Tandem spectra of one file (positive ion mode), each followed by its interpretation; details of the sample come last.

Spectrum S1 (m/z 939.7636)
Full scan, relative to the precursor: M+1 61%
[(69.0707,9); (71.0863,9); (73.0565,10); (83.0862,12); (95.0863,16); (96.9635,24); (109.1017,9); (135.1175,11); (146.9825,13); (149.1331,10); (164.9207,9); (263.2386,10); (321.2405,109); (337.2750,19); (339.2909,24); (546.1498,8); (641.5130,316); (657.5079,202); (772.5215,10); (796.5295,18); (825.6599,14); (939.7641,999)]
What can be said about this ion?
Tentative composition C57H104NaO8+. RT = 757 s Collision energy 27.5.
Assigned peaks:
95.0863: C7H11+
321.2405: C18H34NaO3+
337.2750: C21H37O3+
339.2909: C21H39O3+
641.5130: C39H70NaO5+
657.5079: C39H70NaO6+
825.6599: C50H90NaO7+
939.7641: precursor

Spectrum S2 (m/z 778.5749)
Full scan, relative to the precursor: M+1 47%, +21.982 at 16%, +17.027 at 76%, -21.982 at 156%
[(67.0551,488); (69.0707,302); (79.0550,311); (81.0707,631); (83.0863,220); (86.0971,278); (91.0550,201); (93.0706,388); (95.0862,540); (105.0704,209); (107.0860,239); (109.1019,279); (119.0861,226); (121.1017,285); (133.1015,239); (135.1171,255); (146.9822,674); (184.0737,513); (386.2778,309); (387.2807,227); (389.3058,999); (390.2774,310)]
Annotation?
Tentative composition C45H81NO7P+. Likely class: Glycerophospholipids. Estimated probability 0.86. RT = 703 s Collision energy 27.5.
Assigned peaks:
67.0551: C5H7+
69.0707: C5H9+
79.0550: C6H7+
81.0707: C6H9+
83.0863: C6H11+
86.0971: C5H12N+
91.0550: C7H7+
93.0706: C7H9+
95.0862: C7H11+
105.0704: C8H9+
107.0860: C8H11+
109.1019: C8H13+
119.0861: C9H11+
121.1017: C9H13+
133.1015: C10H13+
135.1171: C10H15+
184.0737: C5H15NO4P+
389.3058: C25H41O3+
390.2774: C20H41NO4P+

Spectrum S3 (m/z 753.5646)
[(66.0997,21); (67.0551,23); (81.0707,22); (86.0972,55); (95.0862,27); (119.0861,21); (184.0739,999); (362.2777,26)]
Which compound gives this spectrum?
Ion formula C43H79NO7P+; adduct and structure open. What was isolated is the M+1 isotope of that ion. Estimated probability 0.97. The spectrum may be mixed. RT = 759 s Collision energy 27.5.

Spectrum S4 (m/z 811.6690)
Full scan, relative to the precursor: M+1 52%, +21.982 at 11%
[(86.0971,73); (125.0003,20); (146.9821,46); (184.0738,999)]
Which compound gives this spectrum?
Likely the lipid SM 42:3;O2 (C47H91N2O6P, [M+H]+). Estimated probability 0.76. RT = 757 s Collision energy 27.5.
Assigned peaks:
86.0971: C5H12N+
184.0738: C5H15NO4P+

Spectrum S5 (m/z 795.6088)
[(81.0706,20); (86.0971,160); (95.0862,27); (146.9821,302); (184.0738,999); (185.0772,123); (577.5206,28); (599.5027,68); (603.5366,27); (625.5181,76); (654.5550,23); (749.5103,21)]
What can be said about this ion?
Likely the lipid PC O-38:5 (C46H84NO7P, [M+H]+). What was isolated is the M+1 isotope of that ion. Estimated probability 0.80. The spectrum may be mixed. RT = 689 s Collision energy 27.5.

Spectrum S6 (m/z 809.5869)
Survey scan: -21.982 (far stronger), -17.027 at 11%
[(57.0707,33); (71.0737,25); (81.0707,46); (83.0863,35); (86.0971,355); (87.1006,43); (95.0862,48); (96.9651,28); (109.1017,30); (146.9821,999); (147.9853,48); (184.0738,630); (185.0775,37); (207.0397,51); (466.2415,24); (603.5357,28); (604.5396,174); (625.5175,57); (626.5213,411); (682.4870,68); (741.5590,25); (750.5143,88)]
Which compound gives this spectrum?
Tentatively the lipid PC 36:2 (C44H84NO8P, [M+Na]+). What was isolated is the M+1 isotope of that ion. Estimated probability 0.67. RT = 724 s Collision energy 27.5.

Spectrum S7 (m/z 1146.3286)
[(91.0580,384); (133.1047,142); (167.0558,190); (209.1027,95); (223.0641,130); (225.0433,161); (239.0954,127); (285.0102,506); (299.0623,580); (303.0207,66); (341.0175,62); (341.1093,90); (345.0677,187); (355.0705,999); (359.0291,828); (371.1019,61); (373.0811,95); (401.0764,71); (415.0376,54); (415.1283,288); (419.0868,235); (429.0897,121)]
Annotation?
Likely siloxane background ion. Estimated probability 0.95. RT = 724 s Collision energy 27.5.

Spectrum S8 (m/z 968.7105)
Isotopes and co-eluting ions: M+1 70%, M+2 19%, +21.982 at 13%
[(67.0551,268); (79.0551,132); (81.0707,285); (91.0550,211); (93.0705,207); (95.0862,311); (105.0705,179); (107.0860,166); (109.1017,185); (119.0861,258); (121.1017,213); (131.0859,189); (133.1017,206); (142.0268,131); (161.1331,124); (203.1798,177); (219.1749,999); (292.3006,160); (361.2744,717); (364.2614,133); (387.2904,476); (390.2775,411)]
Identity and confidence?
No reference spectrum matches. Formula: undetermined. By mass alone: 161.1331 C12H17+, 133.1017 C10H13+, 131.0859 C10H11+, 121.1017 C9H13+, 119.0861 C9H11+, 109.1017 C8H13+, 107.0860 C8H11+, 105.0705 C8H9+, 95.0862 C7H11+, 93.0705 C7H9+, 91.0550 C7H7+. RT = 762 s Collision energy 27.5.

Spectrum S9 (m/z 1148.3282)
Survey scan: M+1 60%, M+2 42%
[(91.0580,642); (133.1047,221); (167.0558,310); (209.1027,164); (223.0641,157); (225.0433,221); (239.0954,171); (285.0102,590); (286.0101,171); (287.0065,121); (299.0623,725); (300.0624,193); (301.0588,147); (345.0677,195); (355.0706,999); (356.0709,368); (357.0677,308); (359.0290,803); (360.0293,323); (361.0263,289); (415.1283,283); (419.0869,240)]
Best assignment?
Likely siloxane background ion. Estimated probability 0.95. RT = 723 s Collision energy 27.5.

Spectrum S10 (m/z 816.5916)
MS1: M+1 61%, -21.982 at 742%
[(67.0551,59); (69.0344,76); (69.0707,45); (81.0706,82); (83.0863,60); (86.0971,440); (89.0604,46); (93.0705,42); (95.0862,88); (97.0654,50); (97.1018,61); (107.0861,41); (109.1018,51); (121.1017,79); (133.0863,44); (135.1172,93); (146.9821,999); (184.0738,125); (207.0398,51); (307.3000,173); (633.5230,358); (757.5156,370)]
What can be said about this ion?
Likely the lipid PC O-38:5 (C46H84NO7P, [M+Na]+). This ion alone may not settle the call. Estimated probability 0.89. RT = 711 s Collision energy 27.5.
Assigned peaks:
67.0551: C5H7+
69.0344: C4H5O+
69.0707: C5H9+
81.0706: C6H9+
83.0863: C6H11+
86.0971: C5H12N+
93.0705: C7H9+
95.0862: C7H11+
97.0654: C6H9O+
97.1018: C7H13+
107.0861: C8H11+
109.1018: C8H13+
121.1017: C9H13+
135.1172: C10H15+
146.9821: C2H5NaO4P+
207.0398: C5H13NaO5P+
307.3000: C21H39O+
757.5156: C43H75NaO7P+ (loss of C3H9N)

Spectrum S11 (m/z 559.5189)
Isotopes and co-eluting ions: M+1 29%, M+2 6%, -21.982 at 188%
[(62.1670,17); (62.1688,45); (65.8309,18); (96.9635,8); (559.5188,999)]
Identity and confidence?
Ion formula C34H68N2NaO2+; adduct and structure open. This ion alone may not settle the call. RT = 710 s Collision energy 27.5.

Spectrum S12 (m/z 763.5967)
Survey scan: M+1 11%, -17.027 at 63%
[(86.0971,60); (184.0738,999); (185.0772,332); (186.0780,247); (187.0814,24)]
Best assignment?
Tentative composition C41H84N2O8P+. Estimated probability 0.68. RT = 694 s Collision energy 27.5.
Assigned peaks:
86.0971: C5H12N+
184.0738: C5H15NO4P+

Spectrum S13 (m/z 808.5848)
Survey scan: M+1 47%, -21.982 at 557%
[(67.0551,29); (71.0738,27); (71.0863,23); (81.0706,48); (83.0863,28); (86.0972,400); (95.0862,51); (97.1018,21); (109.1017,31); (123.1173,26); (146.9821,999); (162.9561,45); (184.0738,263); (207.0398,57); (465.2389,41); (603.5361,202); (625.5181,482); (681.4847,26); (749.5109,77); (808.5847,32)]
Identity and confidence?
Likely formula C44H84NO8P ([M+Na]+, ion C44H84NNaO8P+). Likely class: Glycerophospholipids. Estimated probability 0.71. RT = 734 s Collision energy 27.5.
Assigned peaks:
81.0706: C6H9+
86.0972: C5H12N+
95.0862: C7H11+
146.9821: C2H5NaO4P+
207.0398: C5H13NaO5P+
465.2389: C23H39NaO6P+
749.5109: C41H75NaO8P+ (loss of C3H9N)
808.5847: precursor

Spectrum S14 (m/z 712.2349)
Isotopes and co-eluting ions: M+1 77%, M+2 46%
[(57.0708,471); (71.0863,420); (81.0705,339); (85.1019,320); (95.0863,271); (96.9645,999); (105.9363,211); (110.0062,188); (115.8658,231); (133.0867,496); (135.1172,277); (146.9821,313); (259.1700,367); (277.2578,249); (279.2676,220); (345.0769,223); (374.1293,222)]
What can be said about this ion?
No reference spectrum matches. Formula: undetermined. By mass alone: 135.1172 C10H15+, 133.0867 C6H13O3+, 95.0863 C7H11+, 85.1019 C6H13+, 81.0705 C6H9+. RT = 716 s Collision energy 27.5.

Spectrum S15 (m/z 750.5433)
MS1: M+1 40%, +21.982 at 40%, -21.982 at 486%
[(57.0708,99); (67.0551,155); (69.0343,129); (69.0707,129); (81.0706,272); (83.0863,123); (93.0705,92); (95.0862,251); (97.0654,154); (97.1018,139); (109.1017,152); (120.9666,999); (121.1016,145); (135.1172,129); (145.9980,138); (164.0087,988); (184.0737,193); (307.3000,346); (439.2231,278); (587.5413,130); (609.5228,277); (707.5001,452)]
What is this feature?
Ion formula C41H78NNaO7P+; adduct and structure open. Likely class: Glycerophospholipids. Estimated probability 0.94. RT = 747 s Collision energy 27.5.
Assigned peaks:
57.0708: C4H9+
67.0551: C5H7+
69.0343: C4H5O+
69.0707: C5H9+
81.0706: C6H9+
83.0863: C6H11+
93.0705: C7H9+
95.0862: C7H11+
97.0654: C6H9O+
97.1018: C7H13+
109.1017: C8H13+
121.1016: C9H13+
135.1172: C10H15+
145.9980: C2H6NNaO3P+
164.0087: C2H8NNaO4P+
307.3000: C21H39O+
439.2231: C21H37NaO6P+
587.5413: C39H71O3+
609.5228: C39H70NaO3+
707.5001: C39H73NaO7P+ (loss of C2H5N)

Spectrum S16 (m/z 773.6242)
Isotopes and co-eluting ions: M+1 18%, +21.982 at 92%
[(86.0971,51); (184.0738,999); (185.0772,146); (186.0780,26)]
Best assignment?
Likely the lipid PC O-36:2 (C44H86NO7P, [M+H]+). What was isolated is the M+1 isotope of that ion. Estimated probability 0.80. RT = 731 s Collision energy 27.5.

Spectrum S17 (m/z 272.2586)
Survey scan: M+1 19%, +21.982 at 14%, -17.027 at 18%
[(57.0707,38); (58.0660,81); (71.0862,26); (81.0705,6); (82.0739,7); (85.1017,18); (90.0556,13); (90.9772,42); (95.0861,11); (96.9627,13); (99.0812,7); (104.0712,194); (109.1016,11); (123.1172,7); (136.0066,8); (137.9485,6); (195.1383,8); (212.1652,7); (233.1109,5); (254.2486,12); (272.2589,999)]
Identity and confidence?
[M+H]+ of C16H33NO2; probably 2-(Dodecyldimethylammonio)acetate, CCCCCCCCCCCC[N+](C)(C)CC(=O)[O-] or a near isomer. Estimated probability 0.73. RT = 722 s Collision energy 27.5.
Ranked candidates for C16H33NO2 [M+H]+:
2-(Dodecyldimethylammonio)acetate, CCCCCCCCCCCC[N+](C)(C)CC(=O)[O-], p=73%
not listed, p=27%
Assigned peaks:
57.0707: C4H9+
58.0660: C3H8N+
71.0862: C5H11+
85.1017: C6H13+
90.0556: C3H8NO2+
95.0861: C7H11+
104.0712: C4H10NO2+
109.1016: C8H13+
254.2486: C16H32NO+ (loss of H2O)
272.2589: precursor

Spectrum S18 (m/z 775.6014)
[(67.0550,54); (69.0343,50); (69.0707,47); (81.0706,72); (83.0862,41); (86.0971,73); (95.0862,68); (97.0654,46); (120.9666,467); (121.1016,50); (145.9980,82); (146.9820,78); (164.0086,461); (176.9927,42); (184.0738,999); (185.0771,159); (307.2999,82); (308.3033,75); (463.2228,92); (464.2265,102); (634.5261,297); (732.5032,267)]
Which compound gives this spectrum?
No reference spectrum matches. Formula: undetermined. By mass alone: 95.0862 C7H11+, 86.0971 C5H12N+, 81.0706 C6H9+. The spectrum may be mixed. RT = 732 s Collision energy 27.5.

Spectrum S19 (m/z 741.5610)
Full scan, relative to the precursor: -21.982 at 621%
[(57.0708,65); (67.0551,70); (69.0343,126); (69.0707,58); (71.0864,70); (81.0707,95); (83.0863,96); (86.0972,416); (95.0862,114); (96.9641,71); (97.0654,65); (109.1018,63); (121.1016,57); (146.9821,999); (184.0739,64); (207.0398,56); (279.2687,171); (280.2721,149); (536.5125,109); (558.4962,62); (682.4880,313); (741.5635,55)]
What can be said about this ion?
Likely the lipid PC O-32:1 (C40H80NO7P, [M+Na]+). What was isolated is the M+1 isotope of that ion. Estimated probability 0.82. RT = 732 s Collision energy 27.5.

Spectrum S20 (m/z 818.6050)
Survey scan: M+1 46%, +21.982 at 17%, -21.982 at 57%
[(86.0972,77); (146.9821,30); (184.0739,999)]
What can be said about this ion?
Likely formula C48H84NO7P ([M+H]+, ion C48H85NO7P+). Likely class: Glycerophospholipids. Estimated probability 0.89. RT = 689 s Collision energy 27.5.
Assigned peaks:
86.0972: C5H12N+
184.0739: C5H15NO4P+

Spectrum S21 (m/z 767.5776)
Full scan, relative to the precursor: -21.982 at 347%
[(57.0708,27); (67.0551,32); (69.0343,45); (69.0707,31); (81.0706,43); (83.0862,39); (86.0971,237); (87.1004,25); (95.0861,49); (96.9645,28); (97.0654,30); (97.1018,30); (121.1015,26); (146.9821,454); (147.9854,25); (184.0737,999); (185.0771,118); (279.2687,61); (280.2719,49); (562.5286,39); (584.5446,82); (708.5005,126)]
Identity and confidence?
Ion formula C44H81NO7P+; adduct and structure open. Likely class: Glycerophospholipids. What was isolated is the M+1 isotope of that ion. Estimated probability 0.91. RT = 737 s Collision energy 27.5.

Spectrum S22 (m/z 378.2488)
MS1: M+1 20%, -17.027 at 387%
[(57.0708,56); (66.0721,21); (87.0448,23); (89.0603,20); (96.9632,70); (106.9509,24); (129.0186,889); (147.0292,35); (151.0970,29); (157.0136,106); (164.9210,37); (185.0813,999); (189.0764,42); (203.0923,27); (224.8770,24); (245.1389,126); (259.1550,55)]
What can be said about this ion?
[M+NH4]+ of C18H32O7, probably Tributyl citrate, CCCCOC(=O)CC(O)(CC(=O)OCCCC)C(=O)OCCCC. Likely class: Carboxylic acids and derivatives. Estimated probability 0.73. RT = 733 s Collision energy 27.5.
Ranked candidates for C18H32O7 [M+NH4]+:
Tributyl citrate, CCCCOC(=O)CC(O)(CC(=O)OCCCC)C(=O)OCCCC, p=73%
tris(2-methylpropyl) 2-hydroxypropane-1,2,3-tricarboxylate, CC(C)COC(=O)CC(O)(CC(=O)OCC(C)C)C(=O)OCC(C)C, p=5%
dibutyl 2-(1-butylperoxyethenyl)-2-hydroxybutanedioate, C=C(OOCCCC)C(O)(CC(=O)OCCCC)C(=O)OCCCC, p=3%
not listed, p=19%
Assigned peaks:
57.0708: C4H9+ (piece *CCCC)
129.0186: C5H5O4+
157.0136: C6H5O5+
185.0813: C9H13O4+
189.0764: C8H13O5+
245.1389: C12H21O5+ (piece *C(O)(CC(=O)OCCCC)C(=O)OCCCC)
259.1550: C13H23O5+

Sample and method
Source: Homo sapiens
Mass spectrometer: Thermo Q Exactive Orbitrap
Sample: material: adipose tissue; extract: acetonitrile phase (polar lipids); clinical group: healthy; chromatography: Reversed phase; Thermo Accucore C18 (150 x 2.1mm,2.6um); extraction phase: ACN; sample source: Abdominal WAT
Title: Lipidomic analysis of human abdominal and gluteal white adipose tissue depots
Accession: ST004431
